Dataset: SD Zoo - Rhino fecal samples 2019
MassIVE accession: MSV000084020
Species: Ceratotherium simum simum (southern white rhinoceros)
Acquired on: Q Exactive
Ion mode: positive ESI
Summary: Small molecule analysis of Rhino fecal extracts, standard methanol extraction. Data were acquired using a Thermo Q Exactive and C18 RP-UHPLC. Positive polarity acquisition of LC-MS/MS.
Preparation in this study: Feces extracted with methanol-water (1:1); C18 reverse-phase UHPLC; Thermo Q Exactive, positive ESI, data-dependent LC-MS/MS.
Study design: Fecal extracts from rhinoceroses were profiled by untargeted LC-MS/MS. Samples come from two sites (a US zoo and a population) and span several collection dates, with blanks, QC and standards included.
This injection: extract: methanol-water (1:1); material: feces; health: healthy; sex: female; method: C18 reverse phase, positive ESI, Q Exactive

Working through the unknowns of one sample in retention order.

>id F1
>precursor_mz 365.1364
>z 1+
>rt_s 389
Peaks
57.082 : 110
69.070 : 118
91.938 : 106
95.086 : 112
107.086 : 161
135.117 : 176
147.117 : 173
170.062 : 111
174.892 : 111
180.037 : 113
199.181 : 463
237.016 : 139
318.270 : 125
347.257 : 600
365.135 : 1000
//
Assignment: Tentative composition C20H22NaO5+. This scan alone may not settle the call.

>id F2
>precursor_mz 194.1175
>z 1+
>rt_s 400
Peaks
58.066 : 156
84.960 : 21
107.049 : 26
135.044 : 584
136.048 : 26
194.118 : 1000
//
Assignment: Tentatively (4-carboxyphenyl)methyl-trimethylazanium, C[N+](C)(C)Cc1ccc(C(=O)O)cc1 (C11H16NO2, [M]+). (p = 0.58).
Peak formulas, by exact mass: m/z 58.066 C3H8N+; m/z 107.049 C7H7O+; m/z 135.044 C8H7O2+; m/z 194.118 C11H16NO2+ (precursor)
Ranked candidates for C11H16NO2 [M]+: (4-carboxyphenyl)methyl-trimethylazanium, C[N+](C)(C)Cc1ccc(C(=O)O)cc1 58%; (3-carboxyphenyl)methyl-trimethylazanium, C[N+](C)(C)Cc1cccc(C(=O)O)c1 6%; none of these 36%

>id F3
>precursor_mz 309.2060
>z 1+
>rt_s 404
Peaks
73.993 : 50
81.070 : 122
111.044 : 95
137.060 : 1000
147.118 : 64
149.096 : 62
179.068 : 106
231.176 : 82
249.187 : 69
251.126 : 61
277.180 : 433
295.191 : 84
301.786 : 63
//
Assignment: Likely formula C18H28O4 ([M+H]+, ion C18H29O4+). (p = 0.87).
Peak formulas, by exact mass: m/z 81.070 C6H9+; m/z 111.044 C6H7O2+; m/z 137.060 C8H9O2+; m/z 147.118 C11H15+; m/z 149.096 C10H13O+; m/z 277.180 C17H25O3+; m/z 295.191 C17H27O4+

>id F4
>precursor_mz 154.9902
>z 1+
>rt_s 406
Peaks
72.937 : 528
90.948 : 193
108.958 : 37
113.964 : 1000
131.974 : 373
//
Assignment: Likely inorganic or metal-containing ion. (p = 0.80)

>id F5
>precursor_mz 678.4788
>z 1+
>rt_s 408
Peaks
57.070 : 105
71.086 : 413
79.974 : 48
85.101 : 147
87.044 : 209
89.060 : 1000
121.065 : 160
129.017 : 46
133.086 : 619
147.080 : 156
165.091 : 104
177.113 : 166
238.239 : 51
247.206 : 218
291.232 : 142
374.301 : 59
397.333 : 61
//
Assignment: [M+NH4]+ of C35H64O11; a weak lead is CC(C)CCCCCCc1ccc(OCCOCCOCCOCCOCCOCCOCCOCCOCCOCCO)cc1 or something close to it. Class: Phenol ethers. (p = 0.52).
Peak formulas, by exact mass: m/z 57.070 C4H9+; m/z 71.086 C5H11+; m/z 85.101 C6H13+; m/z 87.044 C4H7O2+; m/z 89.060 C4H9O2+; m/z 121.065 C8H9O+; m/z 133.086 C6H13O3+; m/z 147.080 C10H11O+; m/z 165.091 C10H13O2+; m/z 177.113 C8H17O4+; m/z 247.206 C17H27O+; m/z 291.232 C19H31O2+
Ranked candidates for C35H64O11 [M+NH4]+: CCCCCCCCCc1ccc(OCCOCCOCCOCCOCCOCCOCCOCCOCCOCCO)cc1 29%; CCCCCCC(C)(C)c1ccc(OCCOCCOCCOCCOCCOCCOCCOCCOCCOCCO)cc1 14%; CC(C)C(C)CC(C)(C)c1ccc(OCCOCCOCCOCCOCCOCCOCCOCCOCCOCCO)cc1 6%; CC(C)CCCCCCc1ccc(OCCOCCOCCOCCOCCOCCOCCOCCOCCOCCO)cc1 3%; none of these 48%

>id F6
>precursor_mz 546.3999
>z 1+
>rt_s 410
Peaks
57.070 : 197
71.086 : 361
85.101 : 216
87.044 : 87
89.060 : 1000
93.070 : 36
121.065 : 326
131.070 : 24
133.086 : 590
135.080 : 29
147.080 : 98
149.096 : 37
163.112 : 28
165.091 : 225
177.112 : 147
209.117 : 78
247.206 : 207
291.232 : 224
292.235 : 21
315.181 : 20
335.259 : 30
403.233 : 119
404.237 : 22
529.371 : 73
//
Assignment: [M+NH4]+ of C29H52O8; a weak lead is CCCCCCCCCc1ccc(OCCOCCOCCOCCOCCOCCOCCO)cc1 or something close to it. Class: Benzene and substituted derivatives. (p = 0.52).
Peak formulas, by exact mass: m/z 57.070 C4H9+; m/z 71.086 C5H11+; m/z 85.101 C6H13+; m/z 87.044 C4H7O2+; m/z 121.065 C8H9O+; m/z 147.080 C10H11O+; m/z 165.091 C10H13O2+; m/z 209.117 C12H17O3+; m/z 247.206 C17H27O+; m/z 291.232 C19H31O2+; m/z 403.233 C20H35O8+
Ranked candidates for C29H52O8 [M+NH4]+: CCCCCCCCCc1ccc(OCCOCCOCCOCCOCCOCCOCCO)cc1 22%; CCCCCCC(C)(C)c1ccc(OCCOCCOCCOCCOCCOCCOCCO)cc1 18%; none of these 60%

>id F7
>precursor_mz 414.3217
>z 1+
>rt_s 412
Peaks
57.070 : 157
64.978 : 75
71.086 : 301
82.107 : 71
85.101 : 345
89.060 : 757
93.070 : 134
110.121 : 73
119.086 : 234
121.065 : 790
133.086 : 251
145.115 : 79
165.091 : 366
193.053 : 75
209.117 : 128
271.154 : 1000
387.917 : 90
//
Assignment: [M+NH4]+ of C23H40O5; a weak lead is nonoxynol 4, CCCCCCCCCc1ccc(OCCOCCOCCOCCO)cc1 or something close to it. (p = 0.51).
Peak formulas, by exact mass: m/z 57.070 C4H9+; m/z 71.086 C5H11+; m/z 85.101 C6H13+; m/z 93.070 C7H9+; m/z 119.086 C9H11+; m/z 121.065 C8H9O+; m/z 165.091 C10H13O2+; m/z 209.117 C12H17O3+; m/z 271.154 C14H23O5+
Ranked candidates for C23H40O5 [M+NH4]+: CCCCCCC(C)(C)c1ccc(OCCOCCOCCOCCO)cc1 30%; nonoxynol 4, CCCCCCCCCc1ccc(OCCOCCOCCOCCO)cc1 19%; none of these 51%

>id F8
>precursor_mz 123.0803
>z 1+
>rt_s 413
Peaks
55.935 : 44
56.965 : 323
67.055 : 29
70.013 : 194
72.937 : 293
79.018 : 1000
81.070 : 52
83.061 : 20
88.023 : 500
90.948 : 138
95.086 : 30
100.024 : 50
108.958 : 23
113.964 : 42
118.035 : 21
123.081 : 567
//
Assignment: Likely formula C8H10O ([M+H]+, ion C8H11O+).

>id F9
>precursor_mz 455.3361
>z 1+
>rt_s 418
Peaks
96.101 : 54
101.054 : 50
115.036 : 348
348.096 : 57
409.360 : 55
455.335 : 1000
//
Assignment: Tentative composition C24H48NaO6+. This scan alone may not settle the call. (p = 0.88).
Peak formulas, by exact mass: m/z 115.036 C3H8NaO3+; m/z 455.335 C24H48NaO6+ (precursor)

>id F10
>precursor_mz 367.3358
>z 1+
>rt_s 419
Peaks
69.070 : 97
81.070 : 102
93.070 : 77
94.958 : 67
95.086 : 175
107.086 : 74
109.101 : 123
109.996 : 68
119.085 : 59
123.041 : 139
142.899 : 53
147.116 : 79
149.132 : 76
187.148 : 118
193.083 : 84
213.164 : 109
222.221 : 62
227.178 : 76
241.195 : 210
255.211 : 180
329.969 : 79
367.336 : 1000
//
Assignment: Tentative composition C27H43+. (p = 0.77).
Peak formulas, by exact mass: m/z 69.070 C5H9+; m/z 81.070 C6H9+; m/z 93.070 C7H9+; m/z 95.086 C7H11+; m/z 107.086 C8H11+; m/z 109.101 C8H13+; m/z 119.085 C9H11+; m/z 147.116 C11H15+; m/z 149.132 C11H17+; m/z 187.148 C14H19+; m/z 213.164 C16H21+; m/z 241.195 C18H25+; m/z 255.211 C19H27+; m/z 367.336 C27H43+ (precursor)
Ranked candidates: Vitamin D3, C=C1CCC(O)CC1=CC=C1CCCC2(C)C1CCC2C(C)CCCC(C)C as [M+H-H2O]+ 7%; C=C1CCC(=CC=C2CCCC34CC(CCCC(C)C)C3CCC24)CC1C as [M+H]+ 5%; none of these 88%

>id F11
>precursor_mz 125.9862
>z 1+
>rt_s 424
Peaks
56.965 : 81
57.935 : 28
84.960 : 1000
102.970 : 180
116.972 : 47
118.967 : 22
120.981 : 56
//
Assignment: Reads as calcium adduct ion (CaC3H4NO2+). (p = 0.65)

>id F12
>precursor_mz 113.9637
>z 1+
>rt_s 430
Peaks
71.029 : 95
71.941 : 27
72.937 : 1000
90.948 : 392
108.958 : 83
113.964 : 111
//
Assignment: Reads as iron adduct ion (FeC2H4NO+). (p = 0.97)

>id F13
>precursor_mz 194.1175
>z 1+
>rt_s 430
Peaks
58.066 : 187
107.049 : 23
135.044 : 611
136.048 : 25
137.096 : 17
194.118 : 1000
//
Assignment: Tentatively (4-carboxyphenyl)methyl-trimethylazanium, C[N+](C)(C)Cc1ccc(C(=O)O)cc1 (C11H16NO2, [M]+). (p = 0.58).
Peak formulas, by exact mass: m/z 58.066 C3H8N+; m/z 135.044 C8H7O2+; m/z 194.118 C11H16NO2+ (precursor)
Ranked candidates for C11H16NO2 [M]+: (4-carboxyphenyl)methyl-trimethylazanium, C[N+](C)(C)Cc1ccc(C(=O)O)cc1 58%; (3-carboxyphenyl)methyl-trimethylazanium, C[N+](C)(C)Cc1cccc(C(=O)O)c1 6%; none of these 36%

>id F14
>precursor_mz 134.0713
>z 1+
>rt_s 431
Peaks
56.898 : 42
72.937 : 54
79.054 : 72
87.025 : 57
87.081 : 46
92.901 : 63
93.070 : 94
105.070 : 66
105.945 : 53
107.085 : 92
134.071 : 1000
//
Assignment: Tentative composition C7H8N3+. This scan alone may not settle the call.

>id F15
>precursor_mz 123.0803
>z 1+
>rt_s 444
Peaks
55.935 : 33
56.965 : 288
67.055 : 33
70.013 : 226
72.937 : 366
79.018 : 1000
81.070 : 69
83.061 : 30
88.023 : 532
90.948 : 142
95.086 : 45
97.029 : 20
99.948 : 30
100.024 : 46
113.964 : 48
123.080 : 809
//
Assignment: Likely formula C8H10O ([M+H]+, ion C8H11O+).

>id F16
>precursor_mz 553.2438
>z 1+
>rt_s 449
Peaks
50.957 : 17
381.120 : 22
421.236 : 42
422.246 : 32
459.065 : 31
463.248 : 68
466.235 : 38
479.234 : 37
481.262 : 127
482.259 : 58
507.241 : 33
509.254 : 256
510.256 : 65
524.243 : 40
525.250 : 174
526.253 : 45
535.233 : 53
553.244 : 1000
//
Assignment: Likely formula C32H32N4O5 ([M+H]+, ion C32H33N4O5+). (p = 0.75).
Peak formulas, by exact mass: m/z 381.120 C19H17N4O5+; m/z 422.246 C28H30N4+•; m/z 463.248 C30H31N4O+; m/z 479.234 C31H31N2O3+; m/z 507.241 C31H31N4O3+; m/z 509.254 C31H33N4O3+; m/z 524.243 C31H32N4O4+•; m/z 525.250 C31H33N4O4+; m/z 535.233 C32H31N4O4+; m/z 553.244 C32H33N4O5+ (precursor)
